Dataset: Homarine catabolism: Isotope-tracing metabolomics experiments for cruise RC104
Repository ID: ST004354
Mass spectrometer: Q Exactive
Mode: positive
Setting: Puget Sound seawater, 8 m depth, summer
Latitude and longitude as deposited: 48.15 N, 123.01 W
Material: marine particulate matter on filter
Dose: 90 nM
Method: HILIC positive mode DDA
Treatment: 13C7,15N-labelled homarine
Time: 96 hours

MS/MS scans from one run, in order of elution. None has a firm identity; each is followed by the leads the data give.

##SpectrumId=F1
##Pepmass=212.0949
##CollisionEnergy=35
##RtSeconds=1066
212.0950|999 <C7H18NO4S+ (precursor)>
90.0919|99 <C4H12NO+>
123.0112|80 <C3H7O3S+ (C4H11NO lost)>
72.0815|54 <C4H10N+>
168.0688|41 <C5H14NO3S+ (C2H4O lost)>
58.0659|12 <C3H8N+>
59.0499|11 <C3H7O+>
141.0218|10 <C3H9O4S+ (C4H9N lost)>
141.0004|10
70.0658|9 <C4H8N+>
95.0496|7 <C6H7O+>
Annotation: Ion formula C7H18NO4S+; adduct and structure open.
Chance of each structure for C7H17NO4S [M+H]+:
- 30% C[N+](C)(CCO)CCCS(=O)(=O)[O-]
- 70% not listed

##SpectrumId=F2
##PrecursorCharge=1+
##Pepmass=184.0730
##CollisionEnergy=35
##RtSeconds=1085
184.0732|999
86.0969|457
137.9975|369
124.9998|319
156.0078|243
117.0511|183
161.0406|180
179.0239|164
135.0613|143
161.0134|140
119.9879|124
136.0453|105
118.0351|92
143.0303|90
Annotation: Ion formula probably C5H15NO4P+. The call may need more than this one scan. The spectrum may be mixed.

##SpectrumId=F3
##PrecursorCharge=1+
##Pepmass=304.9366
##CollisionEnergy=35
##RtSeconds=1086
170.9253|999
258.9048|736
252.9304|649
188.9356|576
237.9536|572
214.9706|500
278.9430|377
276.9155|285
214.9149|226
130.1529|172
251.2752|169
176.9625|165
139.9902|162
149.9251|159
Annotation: Reads as inorganic or metal-containing ion.

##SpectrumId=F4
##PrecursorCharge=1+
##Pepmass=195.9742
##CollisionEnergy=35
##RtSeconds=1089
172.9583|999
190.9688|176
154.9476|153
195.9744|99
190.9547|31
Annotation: Reads as inorganic or metal-containing ion.

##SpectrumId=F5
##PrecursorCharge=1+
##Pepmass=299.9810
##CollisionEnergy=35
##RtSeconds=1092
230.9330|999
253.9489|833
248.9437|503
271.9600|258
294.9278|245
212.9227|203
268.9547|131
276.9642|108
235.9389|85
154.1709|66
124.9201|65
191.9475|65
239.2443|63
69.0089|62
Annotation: Reads as inorganic or metal-containing ion.

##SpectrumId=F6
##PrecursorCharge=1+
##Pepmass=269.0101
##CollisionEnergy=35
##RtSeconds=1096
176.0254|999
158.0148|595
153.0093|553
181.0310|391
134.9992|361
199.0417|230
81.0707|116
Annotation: Reads as metal adduct ion.

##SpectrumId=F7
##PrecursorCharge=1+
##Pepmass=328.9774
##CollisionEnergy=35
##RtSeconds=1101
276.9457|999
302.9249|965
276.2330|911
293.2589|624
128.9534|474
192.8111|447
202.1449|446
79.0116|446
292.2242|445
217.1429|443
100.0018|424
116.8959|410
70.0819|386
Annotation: Reads as inorganic or metal-containing ion. This scan alone may not settle the call.

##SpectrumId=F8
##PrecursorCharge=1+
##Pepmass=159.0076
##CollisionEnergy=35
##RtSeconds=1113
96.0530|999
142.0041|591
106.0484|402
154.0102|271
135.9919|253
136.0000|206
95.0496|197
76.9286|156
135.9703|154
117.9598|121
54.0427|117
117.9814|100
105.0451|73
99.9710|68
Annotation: Formula: undetermined. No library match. The spectrum may be mixed.

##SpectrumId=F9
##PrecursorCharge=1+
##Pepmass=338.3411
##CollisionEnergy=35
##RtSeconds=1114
338.3413|999 <C22H44NO+ (precursor)>
83.0861|365 <C6H11+>
69.0706|346 <C5H9+>
97.1016|276 <C7H13+>
321.3153|232 <C22H41O+ (NH3 lost)>
57.0706|198 <C4H9+>
95.0860|194 <C7H11+>
303.3044|179 <C22H39+ (H2O + NH3 lost)>
71.0861|155 <C5H11+>
81.0705|149 <C6H9+>
288.9392|131
114.0915|112 <C6H12NO+>
111.1170|111 <C8H15+>
135.1168|111 <C10H15+>
Annotation: Ion C22H44NO+, likely [M+H]+ of C22H43NO; structure open. Likely class: Fatty Acyls.

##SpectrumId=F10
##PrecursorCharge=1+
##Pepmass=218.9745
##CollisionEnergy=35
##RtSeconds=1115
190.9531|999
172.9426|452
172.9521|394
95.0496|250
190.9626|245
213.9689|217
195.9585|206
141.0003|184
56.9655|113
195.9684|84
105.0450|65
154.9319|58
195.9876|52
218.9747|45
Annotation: Reads as inorganic or metal-containing ion.

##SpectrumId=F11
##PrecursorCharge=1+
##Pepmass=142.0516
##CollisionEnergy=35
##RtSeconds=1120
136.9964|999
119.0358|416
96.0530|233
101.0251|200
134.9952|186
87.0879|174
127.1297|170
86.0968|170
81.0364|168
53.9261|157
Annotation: Formula: undetermined. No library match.

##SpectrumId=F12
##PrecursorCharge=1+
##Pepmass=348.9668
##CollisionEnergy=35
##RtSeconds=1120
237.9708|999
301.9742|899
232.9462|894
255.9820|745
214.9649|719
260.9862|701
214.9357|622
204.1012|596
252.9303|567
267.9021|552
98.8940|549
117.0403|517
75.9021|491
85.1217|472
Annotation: Reads as inorganic or metal-containing ion.

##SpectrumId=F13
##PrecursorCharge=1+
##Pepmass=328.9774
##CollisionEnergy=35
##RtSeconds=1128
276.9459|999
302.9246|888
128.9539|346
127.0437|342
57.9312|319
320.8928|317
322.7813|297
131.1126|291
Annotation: Reads as inorganic or metal-containing ion.

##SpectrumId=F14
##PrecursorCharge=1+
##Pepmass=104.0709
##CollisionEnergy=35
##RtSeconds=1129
58.0659|999 <C3H8N+ (CH2O2 lost)>
104.0710|875 <C4H10NO2+ (precursor)>
86.0605|659 <C4H8NO+ (H2O lost)>
57.0342|165 <C3H5O+ (CH5NO lost)>
60.0816|140 <C3H10N+ (CO2 lost)>
62.9298|131
84.0479|58
Annotation: Tentatively 3-aminoisobutanoic acid, CC(CN)C(=O)O or a related isomer (C4H9NO2, [M+H]+).
Chance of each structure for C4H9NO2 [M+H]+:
- 35% 3-aminoisobutanoic acid, CC(CN)C(=O)O
- 65% not listed

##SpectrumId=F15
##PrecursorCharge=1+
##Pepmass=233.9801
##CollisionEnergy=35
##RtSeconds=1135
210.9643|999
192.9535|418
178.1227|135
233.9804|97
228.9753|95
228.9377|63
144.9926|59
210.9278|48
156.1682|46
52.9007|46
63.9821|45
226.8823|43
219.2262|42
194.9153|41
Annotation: Reads as inorganic or metal-containing ion.

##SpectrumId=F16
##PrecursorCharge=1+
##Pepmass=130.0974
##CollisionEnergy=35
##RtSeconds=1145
84.0813|999
70.0658|999 <C4H8N+ (CH4N2O lost)>
84.0449|455 <C4H6NO+ (CH6N2 lost)>
112.0871|299 <C5H10N3+ (H2O lost)>
130.0974|261 <C5H12N3O+ (precursor)>
71.0497|160 <C4H7O+ (CH5N3 lost)>
74.0970|157 <C4H12N+ (CN2O lost)>
60.0562|120
88.0758|117 <C4H10NO+ (CH2N2 lost)>
57.0705|111 <C4H9+ (CH3N3O lost)>
50.9771|73
110.9089|70
Annotation: Ion C5H12N3O+, likely [M+H]+ of C5H11N3O; structure open. The spectrum may be mixed.
Chance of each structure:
- 27% 4-guanidinobutanal, N=C(N)NCCCC=O as [M+H]+
- 4% 1-(diaminomethylidene)pyrrolidin-1-ium-2-ol, NC(N)=[N+]1CCCC1O as [M+H]+
- 69% not listed

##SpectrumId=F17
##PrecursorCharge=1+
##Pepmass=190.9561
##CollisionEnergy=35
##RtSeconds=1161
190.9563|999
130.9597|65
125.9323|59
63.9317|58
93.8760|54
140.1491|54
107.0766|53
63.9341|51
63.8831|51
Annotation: Reads as inorganic or metal-containing ion.

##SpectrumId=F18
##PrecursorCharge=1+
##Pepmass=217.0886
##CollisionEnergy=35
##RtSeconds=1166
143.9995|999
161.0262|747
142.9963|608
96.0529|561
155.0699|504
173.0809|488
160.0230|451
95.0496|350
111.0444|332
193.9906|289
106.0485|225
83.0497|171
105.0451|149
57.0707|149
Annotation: Neutral losses: C4H8 to 161.0262. By mass alone: 111.0444 C6H7O2+, 95.0496 C6H7O+, 83.0497 C5H7O+. Formula: undetermined. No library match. The spectrum may be mixed.

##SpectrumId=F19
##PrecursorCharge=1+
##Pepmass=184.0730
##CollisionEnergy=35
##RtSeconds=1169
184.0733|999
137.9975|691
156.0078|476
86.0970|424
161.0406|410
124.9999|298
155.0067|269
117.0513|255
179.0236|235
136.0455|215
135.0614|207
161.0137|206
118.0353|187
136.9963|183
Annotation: Ion formula probably C5H15NO4P+. The call may need more than this one scan. Much of the strong signal is not assigned to this ion. The spectrum may be mixed.

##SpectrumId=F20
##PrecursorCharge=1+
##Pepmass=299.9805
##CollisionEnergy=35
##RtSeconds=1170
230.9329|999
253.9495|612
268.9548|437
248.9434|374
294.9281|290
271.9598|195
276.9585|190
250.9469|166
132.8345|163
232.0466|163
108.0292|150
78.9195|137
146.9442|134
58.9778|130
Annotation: Reads as inorganic or metal-containing ion.

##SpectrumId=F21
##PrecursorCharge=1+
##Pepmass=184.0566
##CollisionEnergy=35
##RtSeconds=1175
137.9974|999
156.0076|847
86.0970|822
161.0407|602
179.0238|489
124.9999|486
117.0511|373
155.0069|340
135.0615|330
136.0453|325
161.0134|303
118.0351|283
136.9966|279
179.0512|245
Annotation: Formula: undetermined. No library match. The spectrum may be mixed.

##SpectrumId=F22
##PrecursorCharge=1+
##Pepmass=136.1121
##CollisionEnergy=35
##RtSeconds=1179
136.1121|999 <C9H14N+ (precursor)>
121.0888|20 <C8H11N+•>
78.8791|5
Annotation: Ion formula C9H14N+; adduct and structure open. This scan alone may not settle the call.

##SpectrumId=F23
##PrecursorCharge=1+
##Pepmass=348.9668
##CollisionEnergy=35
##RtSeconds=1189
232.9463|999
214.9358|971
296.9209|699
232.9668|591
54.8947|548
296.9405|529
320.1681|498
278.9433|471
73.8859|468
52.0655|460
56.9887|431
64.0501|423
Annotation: Reads as inorganic or metal-containing ion.

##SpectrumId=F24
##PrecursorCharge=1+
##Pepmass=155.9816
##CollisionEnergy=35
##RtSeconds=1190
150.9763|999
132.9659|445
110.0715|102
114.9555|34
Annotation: Reads as inorganic or metal-containing ion.

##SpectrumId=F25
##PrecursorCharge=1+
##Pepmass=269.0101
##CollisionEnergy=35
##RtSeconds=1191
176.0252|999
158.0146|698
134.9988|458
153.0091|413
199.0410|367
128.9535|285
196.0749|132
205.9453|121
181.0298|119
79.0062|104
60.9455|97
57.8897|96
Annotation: Reads as metal adduct ion.

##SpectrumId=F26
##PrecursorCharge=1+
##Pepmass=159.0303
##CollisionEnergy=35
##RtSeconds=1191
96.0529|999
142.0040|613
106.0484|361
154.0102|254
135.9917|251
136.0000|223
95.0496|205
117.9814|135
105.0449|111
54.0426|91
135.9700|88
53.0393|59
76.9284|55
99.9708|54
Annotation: Ion formula C6H8NO2S+; adduct and structure open. The selected precursor is its M+1 isotope peak. The spectrum may be mixed.

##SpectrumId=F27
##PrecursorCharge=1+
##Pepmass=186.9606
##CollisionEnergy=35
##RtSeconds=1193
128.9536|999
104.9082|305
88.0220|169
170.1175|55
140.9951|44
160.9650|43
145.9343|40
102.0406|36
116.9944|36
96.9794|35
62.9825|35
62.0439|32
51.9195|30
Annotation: Reads as inorganic or metal-containing ion. The spectrum may be mixed.

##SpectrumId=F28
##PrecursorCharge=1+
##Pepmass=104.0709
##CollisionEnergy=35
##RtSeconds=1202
58.0659|999 <C3H8N+ (CH2O2 lost)>
104.0709|721 <C4H10NO2+ (precursor)>
86.0606|524 <C4H8NO+ (H2O lost)>
57.0342|129 <C3H5O+ (CH5NO lost)>
60.0814|111 <C3H10N+ (CO2 lost)>
78.8770|72
Annotation: Tentatively 3-aminoisobutanoic acid, CC(CN)C(=O)O or a related isomer (C4H9NO2, [M+H]+).
Chance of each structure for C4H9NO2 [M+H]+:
- 36% 3-aminoisobutanoic acid, CC(CN)C(=O)O
- 64% not listed

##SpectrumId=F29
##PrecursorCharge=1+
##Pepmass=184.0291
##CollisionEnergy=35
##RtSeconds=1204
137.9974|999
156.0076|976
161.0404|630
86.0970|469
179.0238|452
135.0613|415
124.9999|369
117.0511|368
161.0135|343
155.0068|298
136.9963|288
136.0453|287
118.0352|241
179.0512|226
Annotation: Likely iron adduct ion: FeC6H12N2O+. The spectrum may be mixed.
